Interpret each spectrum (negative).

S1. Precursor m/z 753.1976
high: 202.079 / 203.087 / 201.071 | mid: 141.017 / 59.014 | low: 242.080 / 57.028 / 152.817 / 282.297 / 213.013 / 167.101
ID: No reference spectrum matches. Formula: undetermined. tR 4.5 min. Energy setting: 40.

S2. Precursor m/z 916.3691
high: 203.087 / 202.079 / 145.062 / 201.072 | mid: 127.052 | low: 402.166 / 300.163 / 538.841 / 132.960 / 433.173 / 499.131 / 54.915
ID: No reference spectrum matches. Formula: undetermined. tR 4.4 min. Energy setting: 40.

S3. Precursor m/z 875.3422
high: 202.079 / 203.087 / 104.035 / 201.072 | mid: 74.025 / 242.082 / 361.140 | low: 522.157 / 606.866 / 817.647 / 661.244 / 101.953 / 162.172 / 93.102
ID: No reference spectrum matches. Formula: undetermined. tR 4.4 min. Energy setting: 40.

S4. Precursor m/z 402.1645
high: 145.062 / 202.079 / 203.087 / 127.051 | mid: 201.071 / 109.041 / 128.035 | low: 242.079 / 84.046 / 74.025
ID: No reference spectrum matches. Formula: undetermined. tR 4.4 min. Energy setting: 40.

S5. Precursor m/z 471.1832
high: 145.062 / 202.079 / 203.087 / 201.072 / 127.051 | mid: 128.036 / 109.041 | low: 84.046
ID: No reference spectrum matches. Formula: undetermined. tR 4.4 min. Energy setting: 40.

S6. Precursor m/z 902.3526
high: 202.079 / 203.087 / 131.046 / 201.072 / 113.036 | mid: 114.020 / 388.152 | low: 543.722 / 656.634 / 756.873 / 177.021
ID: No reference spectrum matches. Formula: undetermined. tR 4.4 min. Energy setting: 40.

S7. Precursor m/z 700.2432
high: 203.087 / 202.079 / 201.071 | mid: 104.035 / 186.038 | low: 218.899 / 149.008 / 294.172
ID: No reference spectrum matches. Formula: undetermined. tR 4.5 min. Energy setting: 40.

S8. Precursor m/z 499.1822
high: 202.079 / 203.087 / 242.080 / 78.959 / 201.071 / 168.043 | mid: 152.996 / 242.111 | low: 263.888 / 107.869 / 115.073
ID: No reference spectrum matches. Tentative formulas, best first: C15H37N2O12P2-, score 0.12. tR 4.4 min. Energy setting: 40.

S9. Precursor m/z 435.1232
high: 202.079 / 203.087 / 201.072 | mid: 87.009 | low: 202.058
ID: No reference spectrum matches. Tentative formulas, best first: C28H19O5-, score 0.89. Top candidate: [M-H]- of C28H20O5. tR 4.5 min. Energy setting: 40.

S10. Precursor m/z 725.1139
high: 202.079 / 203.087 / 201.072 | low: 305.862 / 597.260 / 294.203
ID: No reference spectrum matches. Tentative formulas, best first: C37H25O16-, score 0.56. Top candidate: [M-H]- of C37H26O16. tR 4.4 min. Energy setting: 40.

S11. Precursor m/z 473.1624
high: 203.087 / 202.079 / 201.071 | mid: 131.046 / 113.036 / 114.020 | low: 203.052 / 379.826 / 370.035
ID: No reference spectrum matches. Formula: undetermined. tR 4.5 min. Energy setting: 40.

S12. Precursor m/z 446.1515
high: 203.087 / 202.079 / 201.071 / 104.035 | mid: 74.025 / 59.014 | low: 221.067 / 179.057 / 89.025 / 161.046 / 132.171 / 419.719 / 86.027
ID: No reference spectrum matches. Tentative formulas, best first: C16H32NO9S2-, score 0.14. tR 4.5 min. Energy setting: 40.

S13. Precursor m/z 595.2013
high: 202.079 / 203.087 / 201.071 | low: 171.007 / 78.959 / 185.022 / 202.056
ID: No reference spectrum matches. Tentative formulas, best first: C22H36N4O13P-, score 0.67. Top candidate: [M-H]- of C22H37N4O13P. tR 4.5 min. Energy setting: 40.

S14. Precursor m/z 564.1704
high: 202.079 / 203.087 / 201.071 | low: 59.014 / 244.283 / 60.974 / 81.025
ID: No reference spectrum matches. Tentative formulas, best first: C26H30NO13-, score 0.15; C20H35ClNO15-, score 0.11. tR 4.5 min. Energy setting: 40.

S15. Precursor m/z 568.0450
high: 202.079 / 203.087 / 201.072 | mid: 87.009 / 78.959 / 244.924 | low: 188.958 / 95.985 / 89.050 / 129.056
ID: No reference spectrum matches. Tentative formulas, best first: C17H19N3O17P-, score 0.11. tR 4.5 min. Energy setting: 40.

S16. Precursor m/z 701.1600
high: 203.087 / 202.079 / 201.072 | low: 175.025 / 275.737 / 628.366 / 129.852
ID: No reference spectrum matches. Tentative formulas, best first: C22H37O25-, score 0.16. tR 4.4 min. Energy setting: 40.

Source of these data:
MS platform: Thermo Orbitrap Exploris 120
This injection: run type: pooled QC; chromatography: HILIC; Premier ZHILIC column (2.1 × 100 mm, 1.7 μm); material: Colon
Study: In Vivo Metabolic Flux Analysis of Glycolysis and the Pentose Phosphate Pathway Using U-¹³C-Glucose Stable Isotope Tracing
